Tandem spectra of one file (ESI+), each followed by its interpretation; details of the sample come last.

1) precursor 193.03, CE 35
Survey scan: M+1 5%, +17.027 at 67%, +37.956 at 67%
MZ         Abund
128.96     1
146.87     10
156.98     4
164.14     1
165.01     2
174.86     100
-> Tentative composition C6H9O7+. This spectrum alone may not be enough to confirm it. Observed at 18.0 min.

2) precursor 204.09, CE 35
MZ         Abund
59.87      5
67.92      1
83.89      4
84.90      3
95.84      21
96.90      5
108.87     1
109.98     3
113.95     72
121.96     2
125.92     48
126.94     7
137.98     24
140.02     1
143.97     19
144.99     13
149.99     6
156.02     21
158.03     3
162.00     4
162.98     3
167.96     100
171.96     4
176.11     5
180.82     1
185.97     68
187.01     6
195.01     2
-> Tentative composition C8H14NO5+. This spectrum alone may not be enough to confirm it. Observed at 18.6 min.

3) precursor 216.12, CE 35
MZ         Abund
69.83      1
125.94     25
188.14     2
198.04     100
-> Tentative composition C10H18NO4+. This spectrum alone may not be enough to confirm it. Observed at 17.8 min.

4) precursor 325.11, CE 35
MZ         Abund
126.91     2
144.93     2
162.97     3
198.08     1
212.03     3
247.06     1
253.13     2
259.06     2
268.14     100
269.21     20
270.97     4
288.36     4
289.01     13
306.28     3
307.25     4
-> Tentative composition C12H21O10+. This spectrum alone may not be enough to confirm it. Observed at 18.5 min.

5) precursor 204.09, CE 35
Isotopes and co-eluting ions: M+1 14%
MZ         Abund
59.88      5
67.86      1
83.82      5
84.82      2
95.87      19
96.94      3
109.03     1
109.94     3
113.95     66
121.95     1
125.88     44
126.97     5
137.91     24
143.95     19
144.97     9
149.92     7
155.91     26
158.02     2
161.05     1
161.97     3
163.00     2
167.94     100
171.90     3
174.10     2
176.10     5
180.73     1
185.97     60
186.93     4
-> Tentative composition C8H14NO5+. This spectrum alone may not be enough to confirm it. Observed at 18.1 min.

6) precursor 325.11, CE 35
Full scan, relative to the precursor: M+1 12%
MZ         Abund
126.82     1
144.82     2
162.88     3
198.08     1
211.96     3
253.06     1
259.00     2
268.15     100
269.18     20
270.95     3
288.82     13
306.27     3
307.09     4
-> Tentative composition C12H21O10+. This spectrum alone may not be enough to confirm it. Observed at 18.5 min.

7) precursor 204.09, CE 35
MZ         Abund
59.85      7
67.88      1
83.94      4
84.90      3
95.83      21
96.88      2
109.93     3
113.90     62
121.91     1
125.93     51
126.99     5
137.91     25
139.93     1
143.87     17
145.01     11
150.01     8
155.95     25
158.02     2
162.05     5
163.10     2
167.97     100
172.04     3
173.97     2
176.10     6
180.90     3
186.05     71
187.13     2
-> Tentative composition C8H14NO5+. This spectrum alone may not be enough to confirm it. Observed at 18.2 min.

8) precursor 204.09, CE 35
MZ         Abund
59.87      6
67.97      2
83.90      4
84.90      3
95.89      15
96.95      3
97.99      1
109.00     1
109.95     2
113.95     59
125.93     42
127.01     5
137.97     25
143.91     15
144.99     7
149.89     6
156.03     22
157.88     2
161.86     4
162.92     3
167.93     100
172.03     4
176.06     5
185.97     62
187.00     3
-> Tentative composition C8H14NO5+. This spectrum alone may not be enough to confirm it. Observed at 18.7 min.

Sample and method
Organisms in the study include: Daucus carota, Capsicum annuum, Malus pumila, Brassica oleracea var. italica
MS platform: LTQ-FT (Thermo Fisher Scientific)
Sample metadata: organism: Citrus unshiu; tissue: peeled fruit; isolate: KDRI2022_SE62_KP010
Study: LC-MS analysis of 15 vegetables and fruits
